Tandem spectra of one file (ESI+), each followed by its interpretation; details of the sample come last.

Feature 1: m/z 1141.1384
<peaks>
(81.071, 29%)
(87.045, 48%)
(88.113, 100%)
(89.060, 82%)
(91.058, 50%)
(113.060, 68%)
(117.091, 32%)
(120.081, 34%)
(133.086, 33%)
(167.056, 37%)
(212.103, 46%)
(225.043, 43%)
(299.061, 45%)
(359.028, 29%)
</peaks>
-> By mass alone: 89.060 C4H9O2+, 88.113 C5H14N+, 87.045 C4H7O2+, 81.071 C6H9+. Formula: undetermined. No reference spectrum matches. tR 61.0 min.

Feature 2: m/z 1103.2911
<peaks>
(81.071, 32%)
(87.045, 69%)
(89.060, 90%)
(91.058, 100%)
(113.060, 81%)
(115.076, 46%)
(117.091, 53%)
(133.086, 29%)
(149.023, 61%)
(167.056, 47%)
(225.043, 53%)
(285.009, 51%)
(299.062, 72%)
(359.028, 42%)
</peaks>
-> By mass alone: 89.060 C4H9O2+, 87.045 C4H7O2+, 81.071 C6H9+. Formula: undetermined. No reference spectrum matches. tR 61.0 min.

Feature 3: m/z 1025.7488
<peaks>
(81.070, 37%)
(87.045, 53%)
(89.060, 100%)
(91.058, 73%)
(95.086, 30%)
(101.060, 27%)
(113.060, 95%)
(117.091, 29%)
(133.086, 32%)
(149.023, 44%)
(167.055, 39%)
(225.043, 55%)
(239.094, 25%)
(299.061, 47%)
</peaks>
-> By mass alone: 89.060 C4H9O2+, 87.045 C4H7O2+. Formula: undetermined. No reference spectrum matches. tR 61.0 min.

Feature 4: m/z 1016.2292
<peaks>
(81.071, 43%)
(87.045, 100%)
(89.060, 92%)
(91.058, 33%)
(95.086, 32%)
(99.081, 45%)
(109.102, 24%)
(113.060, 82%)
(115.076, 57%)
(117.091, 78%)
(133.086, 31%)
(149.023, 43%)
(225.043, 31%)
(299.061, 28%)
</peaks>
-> By mass alone: 89.060 C4H9O2+, 87.045 C4H7O2+, 81.071 C6H9+. Formula: undetermined. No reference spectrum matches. tR 61.0 min.

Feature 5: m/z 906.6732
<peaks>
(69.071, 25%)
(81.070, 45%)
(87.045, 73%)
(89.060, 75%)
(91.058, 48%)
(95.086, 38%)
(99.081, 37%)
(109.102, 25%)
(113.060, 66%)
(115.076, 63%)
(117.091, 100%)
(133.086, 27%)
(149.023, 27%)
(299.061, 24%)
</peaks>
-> By mass alone: 89.060 C4H9O2+, 87.045 C4H7O2+, 81.070 C6H9+, 69.071 C5H9+. Formula: undetermined. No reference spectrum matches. tR 61.1 min.

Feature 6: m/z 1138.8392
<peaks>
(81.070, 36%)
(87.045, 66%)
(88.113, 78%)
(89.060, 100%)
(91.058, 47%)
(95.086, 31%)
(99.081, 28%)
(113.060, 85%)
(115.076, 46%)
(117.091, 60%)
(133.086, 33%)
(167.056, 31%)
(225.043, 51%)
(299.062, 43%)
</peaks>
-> Ion formula probably C57H120NO20+. The call may need more than this one scan. tR 61.1 min.
Assigned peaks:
  167.056 C5H11O6+
  117.091 C6H13O2+
  115.076 C6H11O2+
  113.060 C6H9O2+
  99.081 C6H11O+
  95.086 C7H11+
  89.060 C4H9O2+
  87.045 C4H7O2+
  81.070 C6H9+

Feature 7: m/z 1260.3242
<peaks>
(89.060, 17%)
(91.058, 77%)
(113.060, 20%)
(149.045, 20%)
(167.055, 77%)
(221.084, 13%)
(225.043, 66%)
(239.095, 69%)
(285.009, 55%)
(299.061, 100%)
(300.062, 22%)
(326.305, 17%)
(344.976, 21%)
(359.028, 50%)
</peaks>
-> Reads as siloxane background ion. tR 61.1 min.

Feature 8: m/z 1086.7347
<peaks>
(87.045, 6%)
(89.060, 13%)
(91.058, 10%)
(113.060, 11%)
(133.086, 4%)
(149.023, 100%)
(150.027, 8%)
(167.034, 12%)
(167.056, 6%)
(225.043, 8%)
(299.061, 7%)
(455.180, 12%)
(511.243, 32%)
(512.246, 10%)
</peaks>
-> By mass alone: 89.060 C4H9O2+, 87.045 C4H7O2+. Formula: undetermined. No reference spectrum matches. tR 61.1 min.

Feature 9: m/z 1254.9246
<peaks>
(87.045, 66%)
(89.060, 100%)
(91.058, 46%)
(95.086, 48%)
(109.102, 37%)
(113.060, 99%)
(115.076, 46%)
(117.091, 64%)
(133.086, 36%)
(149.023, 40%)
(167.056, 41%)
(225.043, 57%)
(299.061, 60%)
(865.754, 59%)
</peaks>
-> By mass alone: 89.060 C4H9O2+, 87.045 C4H7O2+. Formula: undetermined. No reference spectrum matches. tR 61.1 min.

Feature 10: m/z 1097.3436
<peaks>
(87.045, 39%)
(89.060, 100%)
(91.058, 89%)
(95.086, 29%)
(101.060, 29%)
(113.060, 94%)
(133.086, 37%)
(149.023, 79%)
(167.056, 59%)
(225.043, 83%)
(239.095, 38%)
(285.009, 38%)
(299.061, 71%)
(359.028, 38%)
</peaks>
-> By mass alone: 89.060 C4H9O2+, 87.045 C4H7O2+. Formula: undetermined. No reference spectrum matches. tR 61.1 min.

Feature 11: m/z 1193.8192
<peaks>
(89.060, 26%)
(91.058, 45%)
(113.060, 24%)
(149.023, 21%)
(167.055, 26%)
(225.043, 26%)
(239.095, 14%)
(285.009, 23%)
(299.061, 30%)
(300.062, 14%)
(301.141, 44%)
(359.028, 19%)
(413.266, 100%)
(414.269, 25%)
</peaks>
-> By mass alone: 89.060 C4H9O2+. Formula: undetermined. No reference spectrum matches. tR 61.1 min.

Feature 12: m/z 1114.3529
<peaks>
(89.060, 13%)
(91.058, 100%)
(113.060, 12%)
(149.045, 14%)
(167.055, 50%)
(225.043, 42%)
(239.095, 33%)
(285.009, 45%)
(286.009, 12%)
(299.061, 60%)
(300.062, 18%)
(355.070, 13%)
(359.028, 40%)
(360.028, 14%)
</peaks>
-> Reads as siloxane background ion. tR 61.1 min.

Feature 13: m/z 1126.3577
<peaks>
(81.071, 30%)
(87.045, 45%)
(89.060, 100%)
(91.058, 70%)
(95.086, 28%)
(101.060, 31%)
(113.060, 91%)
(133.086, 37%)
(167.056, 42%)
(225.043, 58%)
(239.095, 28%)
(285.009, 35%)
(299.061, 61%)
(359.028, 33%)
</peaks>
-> By mass alone: 89.060 C4H9O2+, 87.045 C4H7O2+, 81.071 C6H9+. Formula: undetermined. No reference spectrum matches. tR 61.2 min.

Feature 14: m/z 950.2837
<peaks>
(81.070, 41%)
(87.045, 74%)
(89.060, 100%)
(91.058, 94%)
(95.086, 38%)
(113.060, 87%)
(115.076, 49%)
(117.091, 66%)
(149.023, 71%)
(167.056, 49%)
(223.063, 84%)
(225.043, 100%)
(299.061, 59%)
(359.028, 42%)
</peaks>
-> By mass alone: 89.060 C4H9O2+, 87.045 C4H7O2+, 81.070 C6H9+. Formula: undetermined. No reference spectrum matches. tR 61.2 min.

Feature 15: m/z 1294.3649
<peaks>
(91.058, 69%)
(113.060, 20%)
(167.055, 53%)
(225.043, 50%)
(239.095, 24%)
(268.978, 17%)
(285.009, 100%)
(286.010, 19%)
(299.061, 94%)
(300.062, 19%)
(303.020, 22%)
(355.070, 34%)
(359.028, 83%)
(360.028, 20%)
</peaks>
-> Reads as siloxane background ion. tR 61.2 min.

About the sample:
Sample origin: Theonella swinhoei
Acquired on: Q Exactive
Run details: strain: yellow chemotype
Dataset: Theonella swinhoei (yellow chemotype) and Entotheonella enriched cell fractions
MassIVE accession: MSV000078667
